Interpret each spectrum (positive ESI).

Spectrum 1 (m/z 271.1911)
High, > 40 %: 81.071 [C6H9+] 95.085 [C7H11+] 109.100 151.150 | Mid, 10–40 %: 152.155 211.163 241.272 | Low, ≤ 10 %: 151.121 184.073 271.191 [C15H27O4+ precursor]
Result: The ion is C15H27O4+. A better scan would help confirm this. RT = 340 s.
Candidates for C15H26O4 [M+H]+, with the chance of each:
- methyl 2-acetyloxy-1-hexylcyclopentane-1-carboxylate, CCCCCCC1(C(=O)OC)CCCC1OC(C)=O, p=10%
- CC(=O)OCCC1C(C)(C)CCCC1(C)OC(C)=O, p=6%
- COC(=O)CCC1(C)C(C(=O)OC)CCC(C)C1C, p=4%
- other, p=80%

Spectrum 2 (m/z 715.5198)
High, > 40 %: 117.092 [C6H13O2+] 175.132 [C9H19O3+] | Mid, 10–40 %: 233.176 [C12H25O4+] 291.221 349.262 371.165 465.343 [C24H49O8+] 713.354 715.523 [C36H75O13+ precursor] | Low, ≤ 10 %: 292.232
Result: [M+H]+ of C36H74O13; best candidate, uncertain: PPG (12), CC(O)COC(C)COC(C)COC(C)COC(C)COC(C)COC(C)COC(C)COC(C)COC(C)COC(C)COC(C)CO. Class: Organooxygen compounds. RT = 339 s.
Candidates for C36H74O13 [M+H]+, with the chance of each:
- PPG (12), CC(O)COC(C)COC(C)COC(C)COC(C)COC(C)COC(C)COC(C)COC(C)COC(C)COC(C)COC(C)CO, p=52%
- other, p=48%

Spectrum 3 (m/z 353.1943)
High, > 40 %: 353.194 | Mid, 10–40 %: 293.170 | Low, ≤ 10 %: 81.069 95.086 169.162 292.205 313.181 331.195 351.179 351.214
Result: Best ion formula, uncertain: C17H30NaO6+. A better scan would help confirm this. RT = 338 s

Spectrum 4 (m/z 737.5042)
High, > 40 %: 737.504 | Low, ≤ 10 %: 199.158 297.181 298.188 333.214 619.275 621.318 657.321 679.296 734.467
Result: Best ion formula, uncertain: C36H74NaO13+. Another ion of the same compound would help confirm this. RT = 338 s

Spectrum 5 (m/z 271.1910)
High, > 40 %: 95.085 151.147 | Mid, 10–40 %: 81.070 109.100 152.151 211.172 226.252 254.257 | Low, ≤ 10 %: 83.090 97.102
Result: The ion is C15H27O4+. A better scan would help confirm this. RT = 339 s

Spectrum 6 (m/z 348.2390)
High, > 40 %: 95.086 [C7H11+] 151.149 [C11H19+] 211.169 [C13H23O2+] 271.192 [C15H27O4+] 331.265 | Mid, 10–40 %: 81.071 96.089 109.101 [C8H13+] 152.153 332.267
Result: Best ion formula, uncertain: C17H34NO6+. A better scan would help confirm this. RT = 340 s

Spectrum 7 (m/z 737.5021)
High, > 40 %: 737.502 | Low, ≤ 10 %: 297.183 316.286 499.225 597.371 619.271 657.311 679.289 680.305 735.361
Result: The ion is C36H74NaO13+. Another ion of the same compound would help confirm this. RT = 338 s

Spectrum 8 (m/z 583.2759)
High, > 40 %: 583.273 [C29H43O12+ precursor] | Mid, 10–40 %: 201.163 [C15H21+] 523.255 [C27H39O10+] 581.292 | Low, ≤ 10 %: 145.101 [C11H13+] 159.120 403.212 [C23H31O6+] 461.254 [C26H37O7+] 463.226 524.253
Result: Best ion formula, uncertain: C29H43O12+. RT = 340 s

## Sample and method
Sample origin: Homo sapiens
Acquired on: maXis
Study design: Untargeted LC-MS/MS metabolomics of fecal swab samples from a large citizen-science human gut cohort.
Clinical group: unhealthy (not otherwise specified)
Extract: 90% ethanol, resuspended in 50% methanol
Material: feces
Project: AmericanGut3K dataset
Tags: Fecal
